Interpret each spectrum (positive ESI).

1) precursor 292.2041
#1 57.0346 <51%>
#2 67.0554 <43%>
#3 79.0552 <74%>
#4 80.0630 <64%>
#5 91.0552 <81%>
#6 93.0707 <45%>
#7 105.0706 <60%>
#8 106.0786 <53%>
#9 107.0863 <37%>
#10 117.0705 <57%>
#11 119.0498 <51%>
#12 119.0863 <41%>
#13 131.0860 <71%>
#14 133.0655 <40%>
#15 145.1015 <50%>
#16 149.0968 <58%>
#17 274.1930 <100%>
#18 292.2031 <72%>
Tentative composition C14H31NO3P+. This spectrum alone may not be enough to confirm it. Observed at 3.5 min.
Candidates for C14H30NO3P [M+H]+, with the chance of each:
N-[bis[(2-methylpropan-2-yl)oxy]phosphoryl]cyclohexanamine, CC(C)(C)OP(=O)(NC1CCCCC1)OC(C)(C)C: 0.06
N-dibutoxyphosphorylcyclohexanamine, CCCCOP(=O)(NC1CCCCC1)OCCCC: 0.05
not listed: 0.89
Peak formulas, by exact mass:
292.2031 C14H31NO3P+ precursor
145.1015 C11H13+ (loss of C3H18NO3P)
131.0860 C10H11+ (loss of C4H20NO3P)
119.0863 C9H11+ (loss of C5H20NO3P)
117.0705 C9H9+ (loss of C5H22NO3P)
107.0863 C8H11+ (loss of C6H20NO3P)
105.0706 C8H9+ (loss of C6H22NO3P)
93.0707 C7H9+ (loss of C7H22NO3P)
91.0552 C7H7+
79.0552 C6H7+
67.0554 C5H7+

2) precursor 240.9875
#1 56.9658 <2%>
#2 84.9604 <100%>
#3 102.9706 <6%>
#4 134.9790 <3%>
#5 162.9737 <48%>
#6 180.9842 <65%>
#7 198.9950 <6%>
Likely inorganic or metal-containing ion. Observed at 3.8 min.

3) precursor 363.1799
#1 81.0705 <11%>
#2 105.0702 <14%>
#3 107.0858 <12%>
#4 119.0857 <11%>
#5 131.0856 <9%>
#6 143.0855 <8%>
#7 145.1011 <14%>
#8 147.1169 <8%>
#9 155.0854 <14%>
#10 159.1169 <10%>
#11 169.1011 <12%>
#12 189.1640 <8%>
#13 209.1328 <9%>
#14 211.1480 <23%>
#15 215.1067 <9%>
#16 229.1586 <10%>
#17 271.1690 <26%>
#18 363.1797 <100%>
Ion C20H27O6+, likely [M+H]+ of C20H26O6; structure open. Observed at 3.6 min.
Peak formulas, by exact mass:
363.1797 C20H27O6+ precursor
271.1690 C18H23O2+ (loss of C2H4O4)
229.1586 C16H21O+ (loss of C4H6O5)
215.1067 C14H15O2+ (loss of C6H12O4)
211.1480 C16H19+ (loss of C4H8O6)
209.1328 C16H17+ (loss of C4H10O6)
189.1640 C14H21+ (loss of C6H6O6)
169.1011 C13H13+ (loss of C7H14O6)
159.1169 C12H15+
155.0854 C12H11+
147.1169 C11H15+
145.1011 C11H13+
143.0855 C11H11+
131.0856 C10H11+
119.0857 C9H11+
107.0858 C8H11+
105.0702 C8H9+
81.0705 C6H9+

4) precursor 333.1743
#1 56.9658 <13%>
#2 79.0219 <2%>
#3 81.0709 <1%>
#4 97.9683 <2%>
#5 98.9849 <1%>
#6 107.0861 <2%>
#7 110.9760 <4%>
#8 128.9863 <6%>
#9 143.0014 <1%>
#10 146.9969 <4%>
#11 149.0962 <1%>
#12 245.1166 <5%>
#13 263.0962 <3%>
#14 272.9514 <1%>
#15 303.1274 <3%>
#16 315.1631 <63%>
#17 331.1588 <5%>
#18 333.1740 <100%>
Reads as calcium adduct ion (CaC18H29O3+). Observed at 4.3 min.

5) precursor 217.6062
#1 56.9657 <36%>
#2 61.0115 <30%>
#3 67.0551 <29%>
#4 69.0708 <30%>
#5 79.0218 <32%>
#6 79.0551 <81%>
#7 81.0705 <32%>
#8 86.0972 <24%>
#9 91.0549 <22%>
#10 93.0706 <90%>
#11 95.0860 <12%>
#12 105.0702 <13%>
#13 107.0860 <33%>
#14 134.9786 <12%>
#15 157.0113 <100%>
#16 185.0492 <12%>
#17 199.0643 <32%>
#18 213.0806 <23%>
Not annotated. Observed at 4.4 min.

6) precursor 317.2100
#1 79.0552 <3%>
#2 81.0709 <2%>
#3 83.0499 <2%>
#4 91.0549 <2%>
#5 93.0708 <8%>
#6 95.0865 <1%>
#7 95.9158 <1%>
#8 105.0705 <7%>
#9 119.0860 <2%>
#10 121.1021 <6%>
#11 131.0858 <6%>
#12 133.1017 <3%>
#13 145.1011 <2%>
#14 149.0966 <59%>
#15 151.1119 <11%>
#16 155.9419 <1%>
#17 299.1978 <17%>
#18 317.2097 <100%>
[M+H]+ of C20H28O3; best candidate, uncertain: Cinerin i, CC=CCC1=C(C)C(OC(=O)C2C(C=C(C)C)C2(C)C)CC1=O. Observed at 4.3 min.
Candidates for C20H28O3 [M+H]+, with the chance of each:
Cinerin i, CC=CCC1=C(C)C(OC(=O)C2C(C=C(C)C)C2(C)C)CC1=O: 0.57
not listed: 0.43
Peak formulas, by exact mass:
317.2097 C20H29O3+ precursor
151.1119 C10H15O+ (loss of C10H14O2)
149.0966 C10H13O+ (loss of C10H16O2)
133.1017 C10H13+ (loss of C10H16O3)
131.0858 C10H11+ (loss of C10H18O3)
121.1021 C9H13+ (loss of C11H16O3)
105.0705 C8H9+
93.0708 C7H9+
79.0552 C6H7+

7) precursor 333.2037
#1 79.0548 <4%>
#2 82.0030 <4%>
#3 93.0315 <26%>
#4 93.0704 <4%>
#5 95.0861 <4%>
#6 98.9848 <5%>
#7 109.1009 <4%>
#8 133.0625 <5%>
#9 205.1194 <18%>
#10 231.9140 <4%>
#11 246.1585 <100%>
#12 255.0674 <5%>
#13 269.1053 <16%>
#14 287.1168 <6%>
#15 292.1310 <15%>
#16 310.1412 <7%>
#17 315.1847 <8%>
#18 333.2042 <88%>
Tentative composition C18H30NaO4+. A better scan would help confirm this. Observed at 4.4 min.
Peak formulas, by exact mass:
333.2042 C18H30NaO4+ precursor
205.1194 C11H18NaO2+ (loss of C7H12O2)
133.0625 C7H10NaO+
109.1009 C8H13+
95.0861 C7H11+
93.0704 C7H9+
93.0315 C4H6NaO+
79.0548 C6H7+

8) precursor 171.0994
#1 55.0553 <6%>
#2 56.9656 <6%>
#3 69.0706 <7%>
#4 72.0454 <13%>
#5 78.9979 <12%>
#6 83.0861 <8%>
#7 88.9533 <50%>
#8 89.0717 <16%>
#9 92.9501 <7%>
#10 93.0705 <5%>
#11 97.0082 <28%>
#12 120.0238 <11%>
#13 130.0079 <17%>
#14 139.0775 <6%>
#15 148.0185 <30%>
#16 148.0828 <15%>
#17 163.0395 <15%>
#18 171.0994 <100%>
Unknown. Observed at 4.2 min.

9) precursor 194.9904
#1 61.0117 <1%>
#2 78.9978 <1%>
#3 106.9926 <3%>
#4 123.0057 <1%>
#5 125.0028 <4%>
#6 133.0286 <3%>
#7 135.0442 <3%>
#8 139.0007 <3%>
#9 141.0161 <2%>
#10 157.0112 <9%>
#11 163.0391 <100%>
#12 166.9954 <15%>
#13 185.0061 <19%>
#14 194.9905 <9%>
Reads as calcium adduct ion (CaC6H7N2OS+). Observed at 4.1 min.

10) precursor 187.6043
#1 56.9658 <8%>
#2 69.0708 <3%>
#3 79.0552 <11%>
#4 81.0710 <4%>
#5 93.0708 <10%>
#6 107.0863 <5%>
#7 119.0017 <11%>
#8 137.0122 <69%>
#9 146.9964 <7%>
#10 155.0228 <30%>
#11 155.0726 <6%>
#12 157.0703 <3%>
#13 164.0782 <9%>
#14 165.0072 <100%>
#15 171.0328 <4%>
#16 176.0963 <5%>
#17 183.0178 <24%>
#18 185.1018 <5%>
No annotation. Observed at 4.3 min.

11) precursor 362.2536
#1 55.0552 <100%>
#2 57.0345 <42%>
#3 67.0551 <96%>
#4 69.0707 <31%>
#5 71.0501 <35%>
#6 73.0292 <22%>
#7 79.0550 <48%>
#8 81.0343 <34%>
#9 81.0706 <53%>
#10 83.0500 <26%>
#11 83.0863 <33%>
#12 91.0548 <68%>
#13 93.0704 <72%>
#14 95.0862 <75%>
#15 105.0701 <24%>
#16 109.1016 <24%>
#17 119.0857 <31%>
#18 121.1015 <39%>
Ion C18H36NO6+, likely [M+NH4]+ of C18H32O6; structure open. Observed at 3.8 min.
Peak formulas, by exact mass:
121.1015 C9H13+
119.0857 C9H11+
109.1016 C8H13+
105.0701 C8H9+
95.0862 C7H11+
93.0704 C7H9+
91.0548 C7H7+
83.0863 C6H11+
83.0500 C5H7O+
81.0706 C6H9+
81.0343 C5H5O+
79.0550 C6H7+
73.0292 C3H5O2+
71.0501 C4H7O+
69.0707 C5H9+
67.0551 C5H7+
57.0345 C3H5O+
55.0552 C4H7+

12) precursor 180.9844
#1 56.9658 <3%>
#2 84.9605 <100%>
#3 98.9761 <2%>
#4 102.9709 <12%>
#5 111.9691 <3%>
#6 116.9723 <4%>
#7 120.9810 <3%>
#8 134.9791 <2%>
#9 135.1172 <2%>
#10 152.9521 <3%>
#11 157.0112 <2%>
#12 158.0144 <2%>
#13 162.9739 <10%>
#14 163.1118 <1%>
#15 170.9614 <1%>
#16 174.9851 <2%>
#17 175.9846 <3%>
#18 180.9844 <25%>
Likely inorganic or metal-containing ion. Observed at 3.9 min.

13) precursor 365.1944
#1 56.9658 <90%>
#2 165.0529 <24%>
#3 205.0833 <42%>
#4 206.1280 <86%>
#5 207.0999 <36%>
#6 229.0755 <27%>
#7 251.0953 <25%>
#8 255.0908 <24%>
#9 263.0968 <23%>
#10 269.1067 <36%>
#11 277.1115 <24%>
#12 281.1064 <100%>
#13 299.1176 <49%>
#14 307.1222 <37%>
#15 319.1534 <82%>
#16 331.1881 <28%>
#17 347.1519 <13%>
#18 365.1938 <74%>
Composition C20H29O6+; not identified further. A better scan would help confirm this. Some main peaks are unassigned, so the spectrum may be mixed. Observed at 3.5 min.

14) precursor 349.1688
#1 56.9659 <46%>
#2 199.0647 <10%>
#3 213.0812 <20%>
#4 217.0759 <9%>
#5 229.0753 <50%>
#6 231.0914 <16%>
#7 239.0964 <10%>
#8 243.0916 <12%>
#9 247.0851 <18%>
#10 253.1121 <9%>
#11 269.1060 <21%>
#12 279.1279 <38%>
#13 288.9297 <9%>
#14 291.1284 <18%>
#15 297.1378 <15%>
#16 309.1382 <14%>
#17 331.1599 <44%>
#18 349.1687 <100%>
Mass differences fit H2O to 331.1599. Observed at 4.4 min.

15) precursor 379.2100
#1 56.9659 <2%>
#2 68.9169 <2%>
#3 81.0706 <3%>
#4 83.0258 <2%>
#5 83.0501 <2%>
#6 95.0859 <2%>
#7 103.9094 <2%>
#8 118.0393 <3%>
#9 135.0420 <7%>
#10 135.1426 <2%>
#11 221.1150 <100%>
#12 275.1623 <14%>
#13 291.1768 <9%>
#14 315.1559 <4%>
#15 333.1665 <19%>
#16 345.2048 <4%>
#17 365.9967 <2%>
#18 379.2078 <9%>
Composition C21H31O6+; not identified further. A better scan would help confirm this. Some main peaks are unassigned, so the spectrum may be mixed. Observed at 4.1 min.

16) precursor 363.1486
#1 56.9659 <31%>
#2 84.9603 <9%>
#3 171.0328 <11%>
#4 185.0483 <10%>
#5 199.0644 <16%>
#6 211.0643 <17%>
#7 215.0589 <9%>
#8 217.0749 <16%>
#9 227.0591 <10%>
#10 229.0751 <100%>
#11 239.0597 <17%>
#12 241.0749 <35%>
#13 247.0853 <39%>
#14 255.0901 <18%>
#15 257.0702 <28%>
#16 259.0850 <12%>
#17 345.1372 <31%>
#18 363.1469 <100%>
Tentative formulas, best first: C17H23N4O3S+, score 0.47. Mass differences fit H2O to 345.1372. Observed at 3.4 min.

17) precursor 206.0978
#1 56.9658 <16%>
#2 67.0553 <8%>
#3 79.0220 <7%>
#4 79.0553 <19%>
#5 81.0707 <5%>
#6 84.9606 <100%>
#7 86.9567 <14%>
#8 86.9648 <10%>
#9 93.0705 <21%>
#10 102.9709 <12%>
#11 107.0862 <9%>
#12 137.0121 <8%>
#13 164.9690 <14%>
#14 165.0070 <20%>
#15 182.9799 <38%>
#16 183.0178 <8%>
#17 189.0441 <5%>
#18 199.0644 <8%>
Fragments with one fitting formula: 67.0553 C5H7+. Observed at 4.3 min.

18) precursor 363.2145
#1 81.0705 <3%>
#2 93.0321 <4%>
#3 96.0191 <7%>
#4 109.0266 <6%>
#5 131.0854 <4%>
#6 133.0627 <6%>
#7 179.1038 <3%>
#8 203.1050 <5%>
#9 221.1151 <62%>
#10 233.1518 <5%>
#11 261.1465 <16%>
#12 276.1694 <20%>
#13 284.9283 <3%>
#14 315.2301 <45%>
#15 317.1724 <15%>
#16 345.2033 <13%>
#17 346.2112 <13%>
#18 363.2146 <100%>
Tentative composition C19H32NaO5+. A better scan would help confirm this. Observed at 4.2 min.
Peak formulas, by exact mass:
363.2146 C19H32NaO5+ precursor
345.2033 C19H30NaO4+ (loss of H2O)
317.1724 C17H26NaO4+ (loss of C2H6O)
261.1465 C14H22NaO3+ (loss of C5H10O2)
233.1518 C13H22NaO2+ (loss of C6H10O3)
221.1151 C11H18NaO3+ (loss of C8H14O2)
203.1050 C11H16NaO2+ (loss of C8H16O3)
179.1038 C9H16NaO2+ (loss of C10H16O3)
133.0627 C7H10NaO+
131.0854 C10H11+
109.0266 C4H6NaO2+
93.0321 C4H6NaO+
81.0705 C6H9+

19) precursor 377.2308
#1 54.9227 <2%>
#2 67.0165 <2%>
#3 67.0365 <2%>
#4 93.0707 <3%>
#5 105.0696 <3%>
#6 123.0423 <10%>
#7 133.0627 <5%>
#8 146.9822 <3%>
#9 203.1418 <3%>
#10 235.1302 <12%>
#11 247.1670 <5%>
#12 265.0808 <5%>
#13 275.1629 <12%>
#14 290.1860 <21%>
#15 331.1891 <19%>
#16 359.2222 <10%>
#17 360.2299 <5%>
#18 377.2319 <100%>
Ion C20H34NaO5+, likely [M+Na]+ of C20H34O5; structure open. Observed at 4.5 min.
Peak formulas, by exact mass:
377.2319 C20H34NaO5+ precursor
359.2222 C20H32NaO4+ (loss of H2O)
331.1891 C18H28NaO4+ (loss of C2H6O)
247.1670 C14H24NaO2+ (loss of C6H10O3)
235.1302 C12H20NaO3+ (loss of C8H14O2)
203.1418 C12H20NaO+ (loss of C8H14O4)
133.0627 C7H10NaO+
123.0423 C5H8NaO2+
105.0696 C8H9+
93.0707 C7H9+
67.0165 C2H4NaO+

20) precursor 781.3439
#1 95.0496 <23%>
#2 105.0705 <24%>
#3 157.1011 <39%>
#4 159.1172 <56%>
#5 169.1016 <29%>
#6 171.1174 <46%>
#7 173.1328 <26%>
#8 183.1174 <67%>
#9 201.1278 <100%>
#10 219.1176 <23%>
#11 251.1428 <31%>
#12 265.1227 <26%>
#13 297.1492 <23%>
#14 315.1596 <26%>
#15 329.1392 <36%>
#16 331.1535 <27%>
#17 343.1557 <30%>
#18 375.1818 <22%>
Fragments with one fitting formula: 171.1174 C13H15+, 159.1172 C12H15+, 105.0705 C8H9+. Observed at 3.8 min.

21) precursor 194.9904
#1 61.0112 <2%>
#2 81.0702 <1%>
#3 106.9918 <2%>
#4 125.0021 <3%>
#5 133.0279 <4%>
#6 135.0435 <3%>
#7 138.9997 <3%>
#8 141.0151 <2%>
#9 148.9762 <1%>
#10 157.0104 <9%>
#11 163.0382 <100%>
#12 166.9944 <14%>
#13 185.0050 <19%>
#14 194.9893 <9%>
Reads as calcium adduct ion (CaC6H7N2OS+). Observed at 4.6 min.

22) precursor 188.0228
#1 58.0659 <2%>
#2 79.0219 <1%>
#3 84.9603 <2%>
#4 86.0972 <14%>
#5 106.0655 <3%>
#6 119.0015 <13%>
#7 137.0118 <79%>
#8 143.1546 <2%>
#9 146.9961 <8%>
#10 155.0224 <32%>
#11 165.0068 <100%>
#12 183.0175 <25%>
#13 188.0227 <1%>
Reads as calcium adduct ion (CaC5H10NO4+). Observed at 4.1 min.

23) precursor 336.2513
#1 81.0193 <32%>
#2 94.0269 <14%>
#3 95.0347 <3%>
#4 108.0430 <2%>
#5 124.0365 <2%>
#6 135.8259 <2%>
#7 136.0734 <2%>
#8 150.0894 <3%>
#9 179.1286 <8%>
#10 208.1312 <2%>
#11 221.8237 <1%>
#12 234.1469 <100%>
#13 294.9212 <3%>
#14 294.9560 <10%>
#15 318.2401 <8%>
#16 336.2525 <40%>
Ion C18H35NNaO3+, likely [M+Na]+ of C18H35NO3; structure open. A better scan would help confirm this. Observed at 4.5 min.
Peak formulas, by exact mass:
336.2525 C18H35NNaO3+ precursor
318.2401 C18H33NNaO2+ (loss of H2O)
234.1469 C12H21NNaO2+ (loss of C6H14O)
94.0269 C3H5NNaO+

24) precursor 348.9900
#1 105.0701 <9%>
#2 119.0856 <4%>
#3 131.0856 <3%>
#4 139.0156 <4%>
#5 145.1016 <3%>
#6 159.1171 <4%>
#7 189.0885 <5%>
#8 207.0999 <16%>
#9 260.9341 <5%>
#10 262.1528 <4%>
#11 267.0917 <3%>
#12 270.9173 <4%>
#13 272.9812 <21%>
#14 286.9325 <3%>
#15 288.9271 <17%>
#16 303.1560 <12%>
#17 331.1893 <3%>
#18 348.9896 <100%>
Fragments with one fitting formula: 145.1016 C11H13+, 105.0701 C8H9+. Observed at 3.6 min.

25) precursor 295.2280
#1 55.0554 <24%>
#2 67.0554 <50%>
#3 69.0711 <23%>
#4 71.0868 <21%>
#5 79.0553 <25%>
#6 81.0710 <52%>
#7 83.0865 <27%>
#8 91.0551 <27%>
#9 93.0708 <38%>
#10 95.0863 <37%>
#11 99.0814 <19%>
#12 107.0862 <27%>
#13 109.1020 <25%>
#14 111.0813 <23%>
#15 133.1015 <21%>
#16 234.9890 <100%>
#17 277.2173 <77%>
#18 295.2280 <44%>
Composition C18H31O3+; not identified further. Observed at 4.0 min.
Peak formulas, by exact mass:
295.2280 C18H31O3+ precursor
277.2173 C18H29O2+ (loss of H2O)
133.1015 C10H13+ (loss of C8H18O3)
111.0813 C7H11O+ (loss of C11H20O2)
109.1020 C8H13+ (loss of C10H18O3)
107.0862 C8H11+ (loss of C10H20O3)
99.0814 C6H11O+ (loss of C12H20O2)
95.0863 C7H11+
93.0708 C7H9+
91.0551 C7H7+
83.0865 C6H11+
81.0710 C6H9+
79.0553 C6H7+
71.0868 C5H11+
69.0711 C5H9+
67.0554 C5H7+
55.0554 C4H7+

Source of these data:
Sample origin: Tabernaemontana coffeoides
Mass spectrometer: Q Exactive
Preparation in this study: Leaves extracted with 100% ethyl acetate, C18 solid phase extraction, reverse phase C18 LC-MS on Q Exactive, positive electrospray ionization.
Run details: extract: ethyl acetate (100%); method: Q Exactive, reverse phase C18, ESI positive; material: leaves
Study: sdiv ecometabolomics toydataset
MassIVE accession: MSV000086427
